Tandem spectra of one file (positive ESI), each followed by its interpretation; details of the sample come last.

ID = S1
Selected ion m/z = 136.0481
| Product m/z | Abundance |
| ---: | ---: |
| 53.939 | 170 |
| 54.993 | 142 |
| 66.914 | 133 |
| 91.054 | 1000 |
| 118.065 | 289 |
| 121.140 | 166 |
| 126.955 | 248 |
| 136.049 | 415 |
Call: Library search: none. No confident formula. Eluted at 742 s.

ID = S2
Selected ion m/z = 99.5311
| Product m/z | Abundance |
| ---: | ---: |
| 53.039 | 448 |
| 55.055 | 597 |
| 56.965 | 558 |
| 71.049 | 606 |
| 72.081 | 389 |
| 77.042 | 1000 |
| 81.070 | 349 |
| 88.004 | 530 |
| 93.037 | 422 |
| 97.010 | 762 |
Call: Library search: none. No confident formula. Eluted at 765 s.

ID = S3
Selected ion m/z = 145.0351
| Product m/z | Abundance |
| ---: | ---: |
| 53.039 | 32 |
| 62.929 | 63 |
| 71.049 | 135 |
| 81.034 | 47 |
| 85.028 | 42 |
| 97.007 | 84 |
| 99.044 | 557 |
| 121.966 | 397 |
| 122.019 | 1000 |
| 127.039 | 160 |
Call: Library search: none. No confident formula. By mass alone: 99.044 C5H7O2+, 71.049 C4H7O+. Eluted at 747 s.

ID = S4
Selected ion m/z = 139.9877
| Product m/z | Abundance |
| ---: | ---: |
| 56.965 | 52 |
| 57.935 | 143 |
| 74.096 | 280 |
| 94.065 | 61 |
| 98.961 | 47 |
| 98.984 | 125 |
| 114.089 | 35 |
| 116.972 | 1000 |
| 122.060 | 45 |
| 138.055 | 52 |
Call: Reads as inorganic or metal-containing ion. Estimated probability 0.80. Eluted at 754 s.

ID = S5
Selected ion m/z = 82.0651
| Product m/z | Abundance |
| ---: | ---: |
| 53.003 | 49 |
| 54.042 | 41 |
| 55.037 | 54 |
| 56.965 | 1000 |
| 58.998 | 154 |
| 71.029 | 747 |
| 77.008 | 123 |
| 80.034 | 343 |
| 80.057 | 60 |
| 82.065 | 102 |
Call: Ion formula C5H8N+; adduct and structure open. Another ion of the same compound would help confirm this. Much of the strong signal is not assigned to this ion. Eluted at 758 s.

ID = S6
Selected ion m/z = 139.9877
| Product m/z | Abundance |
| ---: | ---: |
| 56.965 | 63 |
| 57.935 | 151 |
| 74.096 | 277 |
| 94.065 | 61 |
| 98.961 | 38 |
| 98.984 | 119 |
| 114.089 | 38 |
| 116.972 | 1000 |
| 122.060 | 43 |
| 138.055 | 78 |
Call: Reads as inorganic or metal-containing ion. Estimated probability 0.80. Eluted at 747 s.

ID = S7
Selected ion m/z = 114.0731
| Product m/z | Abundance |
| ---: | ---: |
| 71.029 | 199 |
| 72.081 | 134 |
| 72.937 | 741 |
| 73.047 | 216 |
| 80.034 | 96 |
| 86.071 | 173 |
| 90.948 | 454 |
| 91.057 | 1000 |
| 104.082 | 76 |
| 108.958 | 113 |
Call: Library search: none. No confident formula. Eluted at 741 s.

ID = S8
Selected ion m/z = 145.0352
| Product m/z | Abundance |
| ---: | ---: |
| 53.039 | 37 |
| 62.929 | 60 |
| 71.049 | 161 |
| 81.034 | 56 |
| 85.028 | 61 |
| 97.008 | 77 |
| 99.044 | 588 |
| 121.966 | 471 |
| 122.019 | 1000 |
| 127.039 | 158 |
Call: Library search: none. No confident formula. By mass alone: 99.044 C5H7O2+, 85.028 C4H5O2+, 71.049 C4H7O+. Eluted at 759 s.

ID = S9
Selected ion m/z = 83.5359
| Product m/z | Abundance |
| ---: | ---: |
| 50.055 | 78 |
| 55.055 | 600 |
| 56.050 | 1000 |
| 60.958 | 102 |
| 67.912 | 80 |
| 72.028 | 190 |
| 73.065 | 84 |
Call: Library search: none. No confident formula. Eluted at 753 s.

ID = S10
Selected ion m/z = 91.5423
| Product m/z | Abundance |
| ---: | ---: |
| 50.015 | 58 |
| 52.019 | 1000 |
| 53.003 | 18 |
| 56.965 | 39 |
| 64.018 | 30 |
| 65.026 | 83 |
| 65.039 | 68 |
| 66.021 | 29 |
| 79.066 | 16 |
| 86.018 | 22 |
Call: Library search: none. No confident formula. Eluted at 754 s.

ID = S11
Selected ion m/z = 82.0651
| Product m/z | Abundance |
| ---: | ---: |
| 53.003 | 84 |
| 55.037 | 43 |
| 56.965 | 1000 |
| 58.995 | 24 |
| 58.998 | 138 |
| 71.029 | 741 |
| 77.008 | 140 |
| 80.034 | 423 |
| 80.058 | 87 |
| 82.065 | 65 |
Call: Ion formula C5H8N+; adduct and structure open. Another ion of the same compound would help confirm this. Much of the strong signal is not assigned to this ion. Eluted at 745 s.

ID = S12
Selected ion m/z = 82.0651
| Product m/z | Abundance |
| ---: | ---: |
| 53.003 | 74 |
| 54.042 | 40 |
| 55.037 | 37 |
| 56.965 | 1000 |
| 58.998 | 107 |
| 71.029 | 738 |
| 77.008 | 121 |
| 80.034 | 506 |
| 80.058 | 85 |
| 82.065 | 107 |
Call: Ion formula C5H8N+; adduct and structure open. Another ion of the same compound would help confirm this. Much of the strong signal is not assigned to this ion. Eluted at 764 s.

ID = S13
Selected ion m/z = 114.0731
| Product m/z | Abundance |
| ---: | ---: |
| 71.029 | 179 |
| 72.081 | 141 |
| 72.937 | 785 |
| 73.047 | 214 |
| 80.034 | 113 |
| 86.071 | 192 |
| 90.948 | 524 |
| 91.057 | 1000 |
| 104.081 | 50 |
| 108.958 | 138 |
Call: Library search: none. No confident formula. Eluted at 760 s.

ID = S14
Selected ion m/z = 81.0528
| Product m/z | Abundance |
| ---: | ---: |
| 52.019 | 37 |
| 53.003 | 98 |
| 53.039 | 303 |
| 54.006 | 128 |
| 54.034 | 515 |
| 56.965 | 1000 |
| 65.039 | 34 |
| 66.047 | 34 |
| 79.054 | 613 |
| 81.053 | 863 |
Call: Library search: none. No confident formula. Eluted at 745 s.

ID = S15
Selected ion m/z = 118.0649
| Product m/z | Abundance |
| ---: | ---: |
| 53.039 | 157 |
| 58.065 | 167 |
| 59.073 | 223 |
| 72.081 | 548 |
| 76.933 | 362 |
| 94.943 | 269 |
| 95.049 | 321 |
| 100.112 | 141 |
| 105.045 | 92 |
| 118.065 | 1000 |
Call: Ion formula C8H8N+; adduct and structure open. Eluted at 746 s.

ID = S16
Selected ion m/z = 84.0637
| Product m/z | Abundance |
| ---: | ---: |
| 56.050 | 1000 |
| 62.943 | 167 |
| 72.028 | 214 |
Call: Ion C4H7N2+, likely [M+H]+ of C4H6N2; structure open. What was isolated is the M+1 isotope of that ion. Estimated probability 0.75. Eluted at 754 s.

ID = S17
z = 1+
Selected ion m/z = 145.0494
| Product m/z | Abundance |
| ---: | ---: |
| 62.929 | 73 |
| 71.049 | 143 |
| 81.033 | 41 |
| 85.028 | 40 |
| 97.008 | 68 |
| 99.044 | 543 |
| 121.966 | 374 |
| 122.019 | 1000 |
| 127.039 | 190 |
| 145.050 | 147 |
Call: Ion formula C6H9O4+; adduct and structure open. Much of the strong signal is not assigned to this ion. Eluted at 756 s.

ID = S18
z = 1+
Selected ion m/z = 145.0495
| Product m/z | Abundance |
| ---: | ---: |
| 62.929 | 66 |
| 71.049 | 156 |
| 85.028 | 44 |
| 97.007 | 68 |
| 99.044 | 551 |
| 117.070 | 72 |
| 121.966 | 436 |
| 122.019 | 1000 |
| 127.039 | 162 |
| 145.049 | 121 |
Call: Ion formula C6H9O4+; adduct and structure open. Much of the strong signal is not assigned to this ion. Eluted at 743 s.

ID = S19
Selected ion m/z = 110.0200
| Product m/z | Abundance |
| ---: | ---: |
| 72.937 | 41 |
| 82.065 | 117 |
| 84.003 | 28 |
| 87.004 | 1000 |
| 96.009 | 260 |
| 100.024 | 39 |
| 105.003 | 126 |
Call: Likely magnesium adduct ion: MgC2H4N3O+. Estimated probability 0.92. Eluted at 759 s.

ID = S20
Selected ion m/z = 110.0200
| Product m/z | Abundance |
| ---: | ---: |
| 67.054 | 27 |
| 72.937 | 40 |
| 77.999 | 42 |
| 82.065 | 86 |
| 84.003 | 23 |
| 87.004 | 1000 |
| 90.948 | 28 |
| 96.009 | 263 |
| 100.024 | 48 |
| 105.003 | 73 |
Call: Likely magnesium adduct ion: MgC2H4N3O+. Estimated probability 0.92. Eluted at 766 s.

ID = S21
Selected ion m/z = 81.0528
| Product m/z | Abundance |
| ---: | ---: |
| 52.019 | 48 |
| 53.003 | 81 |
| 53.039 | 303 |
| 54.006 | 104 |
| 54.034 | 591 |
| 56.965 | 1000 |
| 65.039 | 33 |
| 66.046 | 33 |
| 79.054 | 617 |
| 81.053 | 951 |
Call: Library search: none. No confident formula. Eluted at 752 s.

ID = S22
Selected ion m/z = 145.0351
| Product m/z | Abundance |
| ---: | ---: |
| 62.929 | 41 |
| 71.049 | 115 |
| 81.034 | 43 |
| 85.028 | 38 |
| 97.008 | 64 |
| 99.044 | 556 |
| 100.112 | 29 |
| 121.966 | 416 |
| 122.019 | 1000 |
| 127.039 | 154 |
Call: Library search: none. No confident formula. By mass alone: 99.044 C5H7O2+, 71.049 C4H7O+. Eluted at 753 s.

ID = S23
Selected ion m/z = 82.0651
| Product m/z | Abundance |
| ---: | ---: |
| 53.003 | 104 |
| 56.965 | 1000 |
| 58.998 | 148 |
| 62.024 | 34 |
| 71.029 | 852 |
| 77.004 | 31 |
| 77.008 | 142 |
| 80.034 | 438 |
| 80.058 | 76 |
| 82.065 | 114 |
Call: Ion formula C5H8N+; adduct and structure open. Another ion of the same compound would help confirm this. Much of the strong signal is not assigned to this ion. Eluted at 752 s.

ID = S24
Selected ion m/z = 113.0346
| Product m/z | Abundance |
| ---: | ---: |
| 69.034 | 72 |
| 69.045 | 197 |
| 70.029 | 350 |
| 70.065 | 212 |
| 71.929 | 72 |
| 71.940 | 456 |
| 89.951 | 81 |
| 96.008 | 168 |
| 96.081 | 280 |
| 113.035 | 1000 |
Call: Tentatively Uracil, O=c1cc[nH]c(=O)[nH]1 (C4H4N2O2, [M+H]+). Eluted at 742 s.

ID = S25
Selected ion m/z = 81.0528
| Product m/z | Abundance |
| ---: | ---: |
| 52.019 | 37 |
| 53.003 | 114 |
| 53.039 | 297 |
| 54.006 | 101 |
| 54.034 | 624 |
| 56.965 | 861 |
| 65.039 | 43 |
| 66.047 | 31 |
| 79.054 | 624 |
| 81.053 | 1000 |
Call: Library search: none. No confident formula. Eluted at 764 s.

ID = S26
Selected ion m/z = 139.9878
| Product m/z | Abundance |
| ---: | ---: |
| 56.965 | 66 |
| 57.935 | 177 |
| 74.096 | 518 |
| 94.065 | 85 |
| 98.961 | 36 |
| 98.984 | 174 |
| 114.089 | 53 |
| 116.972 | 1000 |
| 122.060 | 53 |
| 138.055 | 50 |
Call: Reads as inorganic or metal-containing ion. Estimated probability 0.80. Eluted at 741 s.

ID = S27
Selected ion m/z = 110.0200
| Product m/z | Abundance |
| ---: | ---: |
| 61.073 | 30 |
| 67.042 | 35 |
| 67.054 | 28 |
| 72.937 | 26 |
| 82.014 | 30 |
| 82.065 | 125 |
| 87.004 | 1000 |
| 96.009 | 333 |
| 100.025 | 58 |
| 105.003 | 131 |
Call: Likely magnesium adduct ion: MgC2H4N3O+. Estimated probability 0.92. Eluted at 753 s.

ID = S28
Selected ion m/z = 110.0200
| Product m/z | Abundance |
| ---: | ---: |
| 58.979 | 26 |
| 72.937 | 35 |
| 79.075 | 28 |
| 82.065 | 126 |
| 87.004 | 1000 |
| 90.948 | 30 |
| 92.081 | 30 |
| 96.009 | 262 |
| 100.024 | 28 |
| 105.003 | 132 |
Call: Likely magnesium adduct ion: MgC2H4N3O+. Estimated probability 0.92. Eluted at 747 s.

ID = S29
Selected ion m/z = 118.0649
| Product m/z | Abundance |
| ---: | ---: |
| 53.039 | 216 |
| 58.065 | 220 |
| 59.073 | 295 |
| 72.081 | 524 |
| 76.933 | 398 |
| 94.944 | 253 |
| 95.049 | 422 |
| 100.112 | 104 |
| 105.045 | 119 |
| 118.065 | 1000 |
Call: Ion formula C8H8N+; adduct and structure open. Eluted at 759 s.

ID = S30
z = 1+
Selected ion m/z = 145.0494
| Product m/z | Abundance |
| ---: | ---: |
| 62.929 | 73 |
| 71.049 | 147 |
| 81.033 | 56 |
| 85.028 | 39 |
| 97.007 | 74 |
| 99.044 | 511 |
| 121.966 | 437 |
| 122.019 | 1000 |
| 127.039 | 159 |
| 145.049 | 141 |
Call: Ion formula C6H9O4+; adduct and structure open. Much of the strong signal is not assigned to this ion. Eluted at 750 s.

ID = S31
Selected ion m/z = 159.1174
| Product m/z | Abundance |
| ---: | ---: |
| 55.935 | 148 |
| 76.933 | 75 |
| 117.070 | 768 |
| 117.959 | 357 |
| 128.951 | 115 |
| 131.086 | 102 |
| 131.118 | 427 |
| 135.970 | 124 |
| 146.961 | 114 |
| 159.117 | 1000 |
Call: Ion formula probably C12H15+. Eluted at 745 s.

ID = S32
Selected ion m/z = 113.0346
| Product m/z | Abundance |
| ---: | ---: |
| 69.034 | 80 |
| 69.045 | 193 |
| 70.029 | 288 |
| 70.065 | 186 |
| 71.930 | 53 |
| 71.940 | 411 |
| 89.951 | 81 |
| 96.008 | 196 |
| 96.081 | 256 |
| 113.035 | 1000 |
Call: Tentatively Uracil, O=c1cc[nH]c(=O)[nH]1 (C4H4N2O2, [M+H]+). Eluted at 761 s.

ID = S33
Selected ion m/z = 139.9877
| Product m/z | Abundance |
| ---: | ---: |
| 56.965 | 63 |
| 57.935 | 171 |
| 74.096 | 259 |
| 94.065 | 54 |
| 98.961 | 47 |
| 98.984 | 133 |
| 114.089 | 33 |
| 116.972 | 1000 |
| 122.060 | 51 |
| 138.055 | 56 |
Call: Reads as inorganic or metal-containing ion. Estimated probability 0.80. Eluted at 760 s.

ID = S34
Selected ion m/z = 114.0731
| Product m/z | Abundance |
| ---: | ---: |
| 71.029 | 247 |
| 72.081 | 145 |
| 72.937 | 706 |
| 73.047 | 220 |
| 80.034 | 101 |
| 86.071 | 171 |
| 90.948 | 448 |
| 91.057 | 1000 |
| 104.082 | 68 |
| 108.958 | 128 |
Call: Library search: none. No confident formula. Eluted at 747 s.

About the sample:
Species: Homo sapiens
Material: plasma (reference material SRM 1950)
Method: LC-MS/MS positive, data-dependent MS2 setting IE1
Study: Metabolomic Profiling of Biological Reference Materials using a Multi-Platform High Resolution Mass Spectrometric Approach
